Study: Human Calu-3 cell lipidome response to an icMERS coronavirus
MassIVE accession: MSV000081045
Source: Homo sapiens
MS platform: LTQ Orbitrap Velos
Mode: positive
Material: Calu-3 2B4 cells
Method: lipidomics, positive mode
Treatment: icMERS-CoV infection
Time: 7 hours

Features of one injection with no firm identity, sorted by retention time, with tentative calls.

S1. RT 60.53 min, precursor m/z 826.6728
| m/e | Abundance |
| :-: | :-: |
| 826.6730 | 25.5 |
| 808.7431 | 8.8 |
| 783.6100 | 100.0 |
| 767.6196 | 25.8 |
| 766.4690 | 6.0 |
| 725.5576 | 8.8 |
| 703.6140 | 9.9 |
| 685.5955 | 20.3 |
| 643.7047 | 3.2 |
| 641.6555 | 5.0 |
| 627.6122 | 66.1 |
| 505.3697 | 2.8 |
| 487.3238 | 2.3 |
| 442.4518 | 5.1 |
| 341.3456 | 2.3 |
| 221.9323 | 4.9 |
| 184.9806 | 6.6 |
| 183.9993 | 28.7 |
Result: Ion formula probably C48H92NO9+. A better scan would help confirm this.

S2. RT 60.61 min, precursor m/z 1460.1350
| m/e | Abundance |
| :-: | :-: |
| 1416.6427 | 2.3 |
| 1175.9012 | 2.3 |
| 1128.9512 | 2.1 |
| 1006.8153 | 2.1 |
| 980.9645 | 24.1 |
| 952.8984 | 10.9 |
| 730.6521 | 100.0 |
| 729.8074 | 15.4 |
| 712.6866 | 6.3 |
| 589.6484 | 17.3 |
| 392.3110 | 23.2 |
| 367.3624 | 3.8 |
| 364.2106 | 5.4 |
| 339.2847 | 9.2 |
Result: Ion formula probably C82H161N2O14P2+. Another ion of the same compound would help confirm this. Some main peaks are unassigned, so the spectrum may be mixed.

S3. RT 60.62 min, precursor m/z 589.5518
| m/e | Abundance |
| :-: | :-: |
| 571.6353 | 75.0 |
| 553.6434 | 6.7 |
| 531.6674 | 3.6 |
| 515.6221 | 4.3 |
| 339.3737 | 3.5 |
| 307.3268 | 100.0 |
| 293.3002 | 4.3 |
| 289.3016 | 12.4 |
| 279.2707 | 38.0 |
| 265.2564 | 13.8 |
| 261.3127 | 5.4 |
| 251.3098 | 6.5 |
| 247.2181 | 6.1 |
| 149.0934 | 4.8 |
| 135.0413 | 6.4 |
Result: Composition C39H73O3+; not identified further. A better scan would help confirm this.

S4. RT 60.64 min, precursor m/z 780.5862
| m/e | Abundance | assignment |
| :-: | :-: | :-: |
| 762.6045 | 12.0 |  |
| 639.5836 | 5.4 | C40H80O3P+ |
| 392.8798 | 3.0 |  |
| 392.2712 | 100.0 |  |
| 389.3422 | 41.7 | C26H45O2+ |
| 294.3154 | 3.1 |  |
Result: Ion formula probably C45H83NO7P+. Class: Glycerophospholipids. A better scan would help confirm this. Estimated probability 0.89.

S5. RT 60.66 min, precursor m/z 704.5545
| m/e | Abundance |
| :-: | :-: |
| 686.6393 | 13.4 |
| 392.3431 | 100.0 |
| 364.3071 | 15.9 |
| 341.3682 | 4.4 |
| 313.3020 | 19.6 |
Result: Composition C39H79NO7P+; not identified further. A better scan would help confirm this.

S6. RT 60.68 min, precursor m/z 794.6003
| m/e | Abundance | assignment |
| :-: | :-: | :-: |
| 794.6042 | 7.0 | C44H86NNaO7P+ precursor |
| 736.5321 | 8.3 |  |
| 735.5292 | 68.1 | C41H77NaO7P+ loss of C3H9N |
| 611.5372 | 16.1 |  |
| 589.5548 | 17.4 |  |
| 307.2993 | 27.9 | C21H39O+ |
| 279.2681 | 5.2 | C19H35O+ |
| 265.2524 | 2.2 |  |
| 184.0732 | 46.7 |  |
| 149.1323 | 2.5 |  |
| 146.9817 | 100.0 | C2H5NaO4P+ |
| 135.1167 | 4.7 | C10H15+ |
| 121.1011 | 4.7 | C9H13+ |
| 109.1010 | 4.2 | C8H13+ |
| 107.0853 | 2.1 |  |
| 97.1009 | 3.6 |  |
| 97.0645 | 3.5 |  |
| 95.0852 | 5.4 | C7H11+ |
Result: Tentatively the lipid PC O-36:2 (C44H86NO7P, [M+Na]+). Estimated probability 0.66.

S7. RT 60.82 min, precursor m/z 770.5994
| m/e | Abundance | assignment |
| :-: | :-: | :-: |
| 770.6024 | 7.7 | C42H86NNaO7P+ precursor |
| 712.5336 | 6.3 |  |
| 711.5291 | 89.3 | C39H77NaO7P+ loss of C3H9N |
| 587.5370 | 20.8 |  |
| 566.5586 | 4.2 |  |
| 565.5549 | 64.8 | C37H73O3+ |
| 239.2368 | 3.7 |  |
| 184.0731 | 100.0 |  |
| 146.9817 | 80.9 | C2H5NaO4P+ |
| 124.9996 | 2.2 |  |
Result: Ion formula probably C42H86NNaO7P+. Class: Glycerophospholipids. Estimated probability 0.81.

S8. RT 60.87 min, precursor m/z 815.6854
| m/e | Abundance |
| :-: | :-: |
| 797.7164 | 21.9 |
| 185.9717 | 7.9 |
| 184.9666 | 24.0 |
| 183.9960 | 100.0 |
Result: Ion formula probably C47H94N2O6P+. What was isolated is the M+2 isotope of that ion.
